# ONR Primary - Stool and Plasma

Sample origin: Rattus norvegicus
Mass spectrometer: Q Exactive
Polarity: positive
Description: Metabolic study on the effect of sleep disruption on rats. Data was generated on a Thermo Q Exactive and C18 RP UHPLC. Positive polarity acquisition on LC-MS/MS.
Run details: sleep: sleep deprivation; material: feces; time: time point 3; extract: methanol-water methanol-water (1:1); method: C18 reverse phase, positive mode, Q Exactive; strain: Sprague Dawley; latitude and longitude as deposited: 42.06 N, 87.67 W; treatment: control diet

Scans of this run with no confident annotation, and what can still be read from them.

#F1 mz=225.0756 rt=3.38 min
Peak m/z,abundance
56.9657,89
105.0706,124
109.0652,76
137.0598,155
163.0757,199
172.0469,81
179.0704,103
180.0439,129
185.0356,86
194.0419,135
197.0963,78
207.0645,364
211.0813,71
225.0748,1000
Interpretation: Composition C11H13O5+; not identified further.

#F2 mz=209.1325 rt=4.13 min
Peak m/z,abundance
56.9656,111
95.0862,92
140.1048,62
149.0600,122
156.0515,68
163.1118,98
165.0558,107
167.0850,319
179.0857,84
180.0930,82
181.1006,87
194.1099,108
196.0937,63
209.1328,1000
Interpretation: Composition C16H17+; not identified further. This scan alone may not settle the call.
Peak formulas, by exact mass: m/z 209.1328 C16H17+ (precursor); m/z 194.1099 C15H14+•; m/z 181.1006 C14H13+; m/z 180.0930 C14H12+•; m/z 179.0857 C14H11+; m/z 167.0850 C13H11+; m/z 95.0862 C7H11+

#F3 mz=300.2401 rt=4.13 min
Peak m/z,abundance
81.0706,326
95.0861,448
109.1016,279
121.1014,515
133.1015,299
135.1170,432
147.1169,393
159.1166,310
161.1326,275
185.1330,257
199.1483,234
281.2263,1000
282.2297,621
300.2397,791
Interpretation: Composition C21H31O+; not identified further. The selected precursor is its M+1 isotope peak.

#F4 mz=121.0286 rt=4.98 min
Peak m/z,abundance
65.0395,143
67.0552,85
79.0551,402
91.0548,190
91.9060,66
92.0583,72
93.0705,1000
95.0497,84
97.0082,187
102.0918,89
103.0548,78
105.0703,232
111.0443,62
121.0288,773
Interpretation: Composition C7H5O2+; not identified further.

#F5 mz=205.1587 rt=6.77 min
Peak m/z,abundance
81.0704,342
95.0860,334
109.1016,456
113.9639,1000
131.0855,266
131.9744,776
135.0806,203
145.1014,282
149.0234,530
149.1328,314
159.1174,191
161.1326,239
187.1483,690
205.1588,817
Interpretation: Composition C14H21O+; not identified further.
Ranked candidates for C14H20O [M+H]+: 2-Benzylidene-1-heptanol, CCCCCC(=Cc1ccccc1)CO 12%; other 88%
Peak formulas, by exact mass: m/z 205.1588 C14H21O+ (precursor); m/z 187.1483 C14H19+; m/z 161.1326 C12H17+; m/z 159.1174 C12H15+; m/z 149.1328 C11H17+; m/z 145.1014 C11H13+; m/z 135.0806 C9H11O+; m/z 131.0855 C10H11+; m/z 109.1016 C8H13+; m/z 95.0860 C7H11+; m/z 81.0704 C6H9+

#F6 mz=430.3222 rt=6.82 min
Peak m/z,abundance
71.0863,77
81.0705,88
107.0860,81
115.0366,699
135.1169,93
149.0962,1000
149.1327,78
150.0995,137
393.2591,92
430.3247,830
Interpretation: Tentative composition C22H46NaO6+. The selected precursor is its M+1 isotope peak.

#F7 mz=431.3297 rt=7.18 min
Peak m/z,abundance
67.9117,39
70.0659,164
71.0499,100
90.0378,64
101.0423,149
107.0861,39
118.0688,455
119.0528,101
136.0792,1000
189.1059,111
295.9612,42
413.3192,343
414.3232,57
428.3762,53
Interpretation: Candidate ion formulas, none certain: C23H47N2O3S+ (score 0.41, explains 54%). Precursor loses H2O to 413.3192.
